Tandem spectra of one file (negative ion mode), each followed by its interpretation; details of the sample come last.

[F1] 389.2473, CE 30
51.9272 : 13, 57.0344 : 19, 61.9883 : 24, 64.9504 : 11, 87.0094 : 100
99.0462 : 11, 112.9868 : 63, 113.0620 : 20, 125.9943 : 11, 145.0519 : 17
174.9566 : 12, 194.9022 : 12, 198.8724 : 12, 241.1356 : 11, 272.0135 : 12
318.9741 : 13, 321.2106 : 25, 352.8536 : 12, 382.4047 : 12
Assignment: Fragments with one fitting formula: 87.0094 C3H3O3-, 57.0344 C3H5O-. The spectrum may be mixed. RT = 316 s

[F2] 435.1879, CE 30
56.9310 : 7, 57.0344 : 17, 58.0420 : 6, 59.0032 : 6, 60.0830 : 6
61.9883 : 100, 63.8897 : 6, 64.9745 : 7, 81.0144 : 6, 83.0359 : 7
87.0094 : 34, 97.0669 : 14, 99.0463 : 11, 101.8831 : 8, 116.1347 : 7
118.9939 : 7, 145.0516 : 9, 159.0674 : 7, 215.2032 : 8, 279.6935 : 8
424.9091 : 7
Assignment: Fragments with one fitting formula: 87.0094 C3H3O3-, 57.0344 C3H5O-. RT = 316 s

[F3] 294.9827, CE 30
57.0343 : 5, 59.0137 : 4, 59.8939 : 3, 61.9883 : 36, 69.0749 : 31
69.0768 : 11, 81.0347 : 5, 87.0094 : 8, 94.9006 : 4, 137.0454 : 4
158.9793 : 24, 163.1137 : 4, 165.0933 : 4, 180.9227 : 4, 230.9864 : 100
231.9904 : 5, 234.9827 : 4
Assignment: Likely inorganic or metal-containing ion. Estimated probability 0.80. RT = 309 s

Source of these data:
Species: Homo sapiens
MS platform: Thermo Q Exactive Orbitrap
Material: pancreatic cancer cells
Strain: MiaPaCa-2
Extract: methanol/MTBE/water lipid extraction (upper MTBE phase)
Sample: chromatography: Reversed phase; Cadenza CD-C18 HPLC column (3.0 μm) 2.0 mm i.d. x 150 mm length (Imtakt, CD025)
Title: The effects of cystine limitation stress adaptation (CLSA) to lipidomics changes in pancreatic cancer cells
Accession: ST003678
